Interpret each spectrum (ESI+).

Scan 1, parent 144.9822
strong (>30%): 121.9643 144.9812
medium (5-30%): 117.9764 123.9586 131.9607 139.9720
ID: Likely inorganic or metal-containing ion. tR 9.8 min.

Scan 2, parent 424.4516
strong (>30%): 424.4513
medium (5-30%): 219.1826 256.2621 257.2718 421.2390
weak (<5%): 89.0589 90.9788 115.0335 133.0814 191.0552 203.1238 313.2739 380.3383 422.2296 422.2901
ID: Tentative composition C28H58NO+. tR 9.9 min.

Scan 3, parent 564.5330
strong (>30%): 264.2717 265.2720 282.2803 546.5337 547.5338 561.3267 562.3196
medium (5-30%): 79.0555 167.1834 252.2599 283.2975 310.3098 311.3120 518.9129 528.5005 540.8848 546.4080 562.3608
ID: Tentative composition C36H70NO3+. Much of the strong signal is not assigned to this ion. tR 10.0 min.

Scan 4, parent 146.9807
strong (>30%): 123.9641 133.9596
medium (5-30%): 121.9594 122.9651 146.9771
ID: Likely inorganic or metal-containing ion. tR 10.0 min.

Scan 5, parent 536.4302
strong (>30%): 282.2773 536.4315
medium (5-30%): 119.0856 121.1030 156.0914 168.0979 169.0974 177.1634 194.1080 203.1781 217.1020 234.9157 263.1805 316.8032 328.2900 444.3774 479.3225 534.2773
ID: Tentative composition C32H58NO5+. tR 10.1 min.

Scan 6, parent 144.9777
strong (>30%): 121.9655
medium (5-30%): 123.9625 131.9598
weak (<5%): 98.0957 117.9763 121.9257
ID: Likely inorganic or metal-containing ion. tR 10.1 min.

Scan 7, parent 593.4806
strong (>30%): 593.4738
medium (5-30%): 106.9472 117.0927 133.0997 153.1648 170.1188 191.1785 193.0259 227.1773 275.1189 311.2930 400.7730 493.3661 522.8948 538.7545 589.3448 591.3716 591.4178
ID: Tentative composition C36H65O6+. A better scan would help confirm this. tR 10.3 min.

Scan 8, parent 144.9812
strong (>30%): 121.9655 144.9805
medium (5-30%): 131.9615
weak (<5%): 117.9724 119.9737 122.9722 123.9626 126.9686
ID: Likely inorganic or metal-containing ion. tR 10.3 min.

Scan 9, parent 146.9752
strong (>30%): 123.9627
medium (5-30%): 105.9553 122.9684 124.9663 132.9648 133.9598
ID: Likely inorganic or metal-containing ion. tR 10.3 min.

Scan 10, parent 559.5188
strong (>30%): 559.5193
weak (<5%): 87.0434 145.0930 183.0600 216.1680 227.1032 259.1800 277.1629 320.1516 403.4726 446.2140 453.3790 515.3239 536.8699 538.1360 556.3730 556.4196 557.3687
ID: Low-mass fragments fit 87.0434 C4H7O2+. tR 10.4 min.

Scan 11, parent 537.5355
strong (>30%): 282.2786 [C18H36NO+] 537.5349 [C34H69N2O2+ precursor]
medium (5-30%): 281.2947 [C18H37N2+] 283.2832 299.3051 [C18H39N2O+] 300.3133
weak (<5%): 133.0843 310.3070 [C20H40NO+] 479.3312 499.2649
ID: Tentatively N-[2-(hexadecanoylamino)ethyl]hexadecanamide, CCCCCCCCCCCCCCCC(=O)NCCNC(=O)CCCCCCCCCCCCCCC or a related isomer (C34H68N2O2, [M+H]+). Class: Fatty Acyls. tR 10.4 min.
Structure candidates for C34H68N2O2 [M+H]+, most likely first: 0.67 N-[2-(hexadecanoylamino)ethyl]hexadecanamide, CCCCCCCCCCCCCCCC(=O)NCCNC(=O)CCCCCCCCCCCCCCC; 0.33 other

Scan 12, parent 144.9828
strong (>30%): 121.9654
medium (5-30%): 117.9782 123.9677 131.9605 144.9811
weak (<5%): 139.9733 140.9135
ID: Likely inorganic or metal-containing ion. tR 10.4 min.

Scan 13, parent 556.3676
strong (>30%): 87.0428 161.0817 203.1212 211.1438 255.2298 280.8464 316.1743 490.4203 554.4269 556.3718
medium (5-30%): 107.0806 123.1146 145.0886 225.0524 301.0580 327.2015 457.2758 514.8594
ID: Low-mass fragments fit 107.0806 C3H11N2O2+, 87.0428 C4H7O2+. tR 10.4 min.

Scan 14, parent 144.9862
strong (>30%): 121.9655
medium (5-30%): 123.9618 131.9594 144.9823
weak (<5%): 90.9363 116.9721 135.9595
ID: Likely inorganic or metal-containing ion. A better scan would help confirm this. tR 10.4 min.

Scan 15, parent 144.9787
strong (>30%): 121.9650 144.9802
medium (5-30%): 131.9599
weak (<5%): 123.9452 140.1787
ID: Likely inorganic or metal-containing ion. A better scan would help confirm this. tR 10.5 min.

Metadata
Organism or sample type: Homo sapiens
MS platform: maXis impact HD
Sample metadata: material: stool (fecal swab); method: reverse-phase C18 LC-MS, maXis Impact HD qTOF; extract: 90% ethanol-water
Project: American Gut Phase 1 - Metabolomics
Tags: human, stool, fecal, metabolome
MassIVE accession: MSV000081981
